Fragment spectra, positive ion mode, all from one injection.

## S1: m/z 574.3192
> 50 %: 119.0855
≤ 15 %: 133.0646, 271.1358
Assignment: Tentative formulas, best first: C32H48NO6S+ (93% of fragment height). If C32H48NO6S+: peaks explained: 271.1358 C14H23O3S+, 133.0646 C9H9O+, 119.0855 C9H11+. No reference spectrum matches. Retention time: 170 s. Energy setting: 30.

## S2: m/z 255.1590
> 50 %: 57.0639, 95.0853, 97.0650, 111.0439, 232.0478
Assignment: Tentative composition C14H23O4+. Confidence 0.85. The spectrum may be mixed. Retention time: 170 s. Energy setting: 30.
Chance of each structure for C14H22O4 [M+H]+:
- 27% CCOC(=O)C1=CC(OC(CC)CC)C2OC2C1
- 6% COC1CC(OCC2C=CCCC2)C2COC1O2
- 4% COC(=O)C1CCCC12OC1CCCCCC1O2
- 63% other
Peaks:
- m/z 95.0853 C7H11+
- m/z 97.0650 C6H9O+
- m/z 111.0439 C6H7O2+

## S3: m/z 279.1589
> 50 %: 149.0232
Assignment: Tentatively Dibutyl phthalate, CCCCOC(=O)c1ccccc1C(=O)OCCCC or a related isomer (C16H22O4, [M+H]+). Confidence 0.64. Retention time: 170 s. Energy setting: 30.
Chance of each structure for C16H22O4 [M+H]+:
- 43% Dibutyl phthalate, CCCCOC(=O)c1ccccc1C(=O)OCCCC
- 10% Diisobutyl phthalate, CC(C)COC(=O)c1ccccc1C(=O)OCC(C)C
- 8% Octyl hydrogen phthalate, CCCCCCCCOC(=O)c1ccccc1C(=O)O
- 39% other
Peaks:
- m/z 149.0232 C8H5O3+

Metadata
Organism: Caenorhabditis elegans
Instrument: Thermo Orbitrap ID-X Tribrid
Study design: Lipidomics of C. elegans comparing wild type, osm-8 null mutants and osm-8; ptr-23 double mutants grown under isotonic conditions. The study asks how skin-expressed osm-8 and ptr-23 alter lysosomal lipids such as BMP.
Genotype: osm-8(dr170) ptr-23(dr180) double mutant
Method: positive mode lipidomics, C18
Material: whole worms (day 1 adults)
Medium: NGM plates with OP50, 51 mM NaCl
Time: day 1 adult
Dataset: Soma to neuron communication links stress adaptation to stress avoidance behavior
